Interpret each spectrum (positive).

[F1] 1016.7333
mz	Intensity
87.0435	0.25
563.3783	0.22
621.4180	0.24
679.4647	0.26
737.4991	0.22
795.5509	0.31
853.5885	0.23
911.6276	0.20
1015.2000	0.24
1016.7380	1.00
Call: Small ions: 87.0435 C4H7O2+. Retention 618 s.

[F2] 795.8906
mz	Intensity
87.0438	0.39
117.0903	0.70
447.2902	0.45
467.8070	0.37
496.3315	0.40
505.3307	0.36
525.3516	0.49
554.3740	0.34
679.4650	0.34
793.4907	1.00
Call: Small ions: 87.0438 C4H7O2+. Retention 622 s.

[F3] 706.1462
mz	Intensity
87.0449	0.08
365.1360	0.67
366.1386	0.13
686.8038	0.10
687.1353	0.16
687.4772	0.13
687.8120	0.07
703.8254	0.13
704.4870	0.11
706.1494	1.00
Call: Small ions: 87.0449 C4H7O2+. Formula candidates: C27H32NO21+, score 0.15. Retention 623 s.

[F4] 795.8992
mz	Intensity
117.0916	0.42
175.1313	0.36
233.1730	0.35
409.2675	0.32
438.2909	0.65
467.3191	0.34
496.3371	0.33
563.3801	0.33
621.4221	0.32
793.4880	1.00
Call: Small ions: 117.0916 C6H13O2+. Retention 623 s.

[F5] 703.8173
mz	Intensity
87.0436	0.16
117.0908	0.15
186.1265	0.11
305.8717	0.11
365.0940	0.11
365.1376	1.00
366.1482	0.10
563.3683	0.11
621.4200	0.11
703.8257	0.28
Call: Small ions: 87.0436 C4H7O2+. Retention 624 s.

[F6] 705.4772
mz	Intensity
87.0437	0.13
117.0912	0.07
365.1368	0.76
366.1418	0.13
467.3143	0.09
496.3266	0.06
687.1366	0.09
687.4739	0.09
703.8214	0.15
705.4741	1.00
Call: Small ions: 117.0912 C6H13O2+, 87.0437 C4H7O2+. Retention 625 s.

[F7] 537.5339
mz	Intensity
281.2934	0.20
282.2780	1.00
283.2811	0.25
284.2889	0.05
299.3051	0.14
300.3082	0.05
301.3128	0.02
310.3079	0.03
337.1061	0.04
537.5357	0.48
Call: [M+H]+ of C34H68N2O2; a weak lead is N-[2-(hexadecanoylamino)ethyl]hexadecanamide, CCCCCCCCCCCCCCCC(=O)NCCNC(=O)CCCCCCCCCCCCCCC or something close to it. This scan alone may not settle the call. Confidence 0.70. Retention 625 s.
Annotated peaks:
- 537.5357: C34H69N2O2+ (precursor)
- 299.3051: C18H39N2O+
- 282.2780: C18H36NO+
- 281.2934: C18H37N2+
Chance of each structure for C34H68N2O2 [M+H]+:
- 70% N-[2-(hexadecanoylamino)ethyl]hexadecanamide, CCCCCCCCCCCCCCCC(=O)NCCNC(=O)CCCCCCCCCCCCCCC
- 30% other

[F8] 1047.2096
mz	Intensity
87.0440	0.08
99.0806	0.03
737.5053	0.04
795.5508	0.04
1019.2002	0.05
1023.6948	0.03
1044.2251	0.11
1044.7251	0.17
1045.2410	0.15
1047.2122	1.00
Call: Small ions: 99.0806 C6H11O+, 87.0440 C4H7O2+. Retention 626 s.

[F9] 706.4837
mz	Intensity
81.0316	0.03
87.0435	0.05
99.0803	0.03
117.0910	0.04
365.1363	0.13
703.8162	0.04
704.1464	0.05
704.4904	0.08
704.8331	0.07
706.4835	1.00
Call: Small ions: 117.0910 C6H13O2+, 87.0435 C4H7O2+. Retention 628 s.

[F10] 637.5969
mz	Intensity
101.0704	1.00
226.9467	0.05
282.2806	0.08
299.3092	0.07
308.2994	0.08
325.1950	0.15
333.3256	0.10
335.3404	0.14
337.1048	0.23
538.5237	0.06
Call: Likely inorganic or metal-containing ion. This scan alone may not settle the call. Confidence 0.73. Retention 629 s.

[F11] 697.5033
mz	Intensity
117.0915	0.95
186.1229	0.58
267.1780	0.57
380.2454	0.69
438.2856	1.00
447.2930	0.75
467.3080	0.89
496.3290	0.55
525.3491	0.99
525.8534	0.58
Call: Small ions: 117.0915 C6H13O2+. Retention 632 s.

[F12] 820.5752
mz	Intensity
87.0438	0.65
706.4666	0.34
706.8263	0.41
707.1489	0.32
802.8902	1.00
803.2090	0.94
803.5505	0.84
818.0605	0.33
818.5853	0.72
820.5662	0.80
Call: Mass differences fit NH3 to 803.5505. Small ions: 87.0438 C4H7O2+. Retention 637 s.

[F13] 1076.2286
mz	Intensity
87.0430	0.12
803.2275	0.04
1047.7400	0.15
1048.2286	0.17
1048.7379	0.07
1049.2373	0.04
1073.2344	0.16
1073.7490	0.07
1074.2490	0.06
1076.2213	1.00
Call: Mass differences fit CO to 1048.2286. Small ions: 87.0430 C4H7O2+. Retention 638 s.

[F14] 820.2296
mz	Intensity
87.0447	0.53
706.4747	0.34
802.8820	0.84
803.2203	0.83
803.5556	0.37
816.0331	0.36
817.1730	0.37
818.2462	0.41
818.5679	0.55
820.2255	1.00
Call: Small ions: 87.0447 C4H7O2+. Retention 639 s.

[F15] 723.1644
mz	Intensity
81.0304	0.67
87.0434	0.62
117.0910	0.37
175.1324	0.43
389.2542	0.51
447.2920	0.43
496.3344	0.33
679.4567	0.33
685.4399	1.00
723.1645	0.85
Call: Small ions: 117.0910 C6H13O2+, 87.0434 C4H7O2+. Retention 645 s.

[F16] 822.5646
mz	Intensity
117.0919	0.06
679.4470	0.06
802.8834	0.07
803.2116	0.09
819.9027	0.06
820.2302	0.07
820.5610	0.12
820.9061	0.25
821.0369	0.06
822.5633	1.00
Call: Not annotated. Retention 649 s.

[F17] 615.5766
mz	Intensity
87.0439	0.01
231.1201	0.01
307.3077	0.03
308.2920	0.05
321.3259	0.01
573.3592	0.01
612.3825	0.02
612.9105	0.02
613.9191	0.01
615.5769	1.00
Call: Tentative composition C38H76N2NaO2+. Another ion of the same compound would help confirm this. Retention 650 s.

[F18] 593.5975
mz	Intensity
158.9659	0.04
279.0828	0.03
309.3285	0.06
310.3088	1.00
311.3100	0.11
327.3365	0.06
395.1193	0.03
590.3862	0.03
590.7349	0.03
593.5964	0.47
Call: Likely formula C38H76N2O2 ([M+H]+, ion C38H77N2O2+). Class: Fatty Acyls. Confidence 0.85. Retention 651 s.
Annotated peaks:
- 593.5964: C38H77N2O2+ (precursor)
- 327.3365: C20H43N2O+
- 310.3088: C20H40NO+
Chance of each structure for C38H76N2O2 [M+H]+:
- 48% CCCCCCCCCCCCCCCCCC(=O)NCCNC(=O)CCCCCCCCCCCCCCCCC
- 9% CC(C)CCCCCCCCCCCCCCC(=O)NCCNC(=O)CCCCCCCCCCCCCCC(C)C
- 43% other

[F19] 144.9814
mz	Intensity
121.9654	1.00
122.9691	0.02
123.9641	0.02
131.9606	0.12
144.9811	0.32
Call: Likely inorganic or metal-containing ion. Confidence 0.80. Retention 661 s.

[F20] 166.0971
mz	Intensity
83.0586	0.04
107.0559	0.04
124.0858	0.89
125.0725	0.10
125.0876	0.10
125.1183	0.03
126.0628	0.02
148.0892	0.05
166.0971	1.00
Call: Likely formula C8H11N3O ([M+H]+, ion C8H12N3O+). This scan alone may not settle the call. Confidence 0.86. Retention 661 s.
Annotated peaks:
- 166.0971: C8H12N3O+ (precursor)
- 124.0858: C6H10N3+ (loss of C2H2O)

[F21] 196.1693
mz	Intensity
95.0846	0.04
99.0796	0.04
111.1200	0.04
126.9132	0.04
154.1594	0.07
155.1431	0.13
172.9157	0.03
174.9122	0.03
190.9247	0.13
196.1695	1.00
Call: Ion formula C12H22NO+; adduct and structure open. Retention 663 s.

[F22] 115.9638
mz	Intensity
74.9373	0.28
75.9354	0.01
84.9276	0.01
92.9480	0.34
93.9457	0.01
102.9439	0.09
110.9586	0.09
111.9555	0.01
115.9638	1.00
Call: Likely inorganic or metal-containing ion. Confidence 0.80. Retention 664 s.

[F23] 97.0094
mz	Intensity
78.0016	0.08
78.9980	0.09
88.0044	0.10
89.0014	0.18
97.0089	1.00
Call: Tentative composition C2H3F2O2+. Retention 664 s.

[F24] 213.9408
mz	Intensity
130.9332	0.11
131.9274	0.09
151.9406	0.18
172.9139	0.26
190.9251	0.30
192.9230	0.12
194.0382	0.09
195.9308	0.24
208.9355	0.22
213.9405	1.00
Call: Likely inorganic or metal-containing ion. Confidence 0.65. Retention 664 s.

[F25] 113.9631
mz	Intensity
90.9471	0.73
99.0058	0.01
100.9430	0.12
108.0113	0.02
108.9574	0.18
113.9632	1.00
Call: Likely inorganic or metal-containing ion. Confidence 0.80. Retention 667 s.

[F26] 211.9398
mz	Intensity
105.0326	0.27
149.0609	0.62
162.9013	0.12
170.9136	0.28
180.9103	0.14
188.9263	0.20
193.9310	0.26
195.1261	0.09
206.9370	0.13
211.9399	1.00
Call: Likely inorganic or metal-containing ion. Confidence 0.65. Retention 670 s.

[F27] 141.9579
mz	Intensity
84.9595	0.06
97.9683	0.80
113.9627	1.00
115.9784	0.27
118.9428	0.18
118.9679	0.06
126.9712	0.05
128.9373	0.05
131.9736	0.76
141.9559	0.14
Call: Likely inorganic or metal-containing ion. Confidence 0.80. Retention 671 s.

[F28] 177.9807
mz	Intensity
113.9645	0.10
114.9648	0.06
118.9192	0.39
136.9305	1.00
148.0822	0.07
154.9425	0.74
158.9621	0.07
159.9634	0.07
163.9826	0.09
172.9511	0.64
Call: Likely inorganic or metal-containing ion. Confidence 0.80. Retention 673 s.

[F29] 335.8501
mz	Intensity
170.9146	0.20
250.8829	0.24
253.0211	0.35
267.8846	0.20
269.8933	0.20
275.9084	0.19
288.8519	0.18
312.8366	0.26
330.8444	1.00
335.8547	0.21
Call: Likely inorganic or metal-containing ion. Confidence 0.65. Retention 673 s.

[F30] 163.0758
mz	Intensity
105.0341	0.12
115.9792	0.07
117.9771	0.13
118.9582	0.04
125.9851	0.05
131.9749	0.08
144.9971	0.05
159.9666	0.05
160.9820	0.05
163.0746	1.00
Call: Ion formula C10H11O2+; adduct and structure open. This scan alone may not settle the call. Retention 674 s.

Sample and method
Organism: Homo sapiens
MS platform: maXis
Material: feces
Project: Danone fermentation study
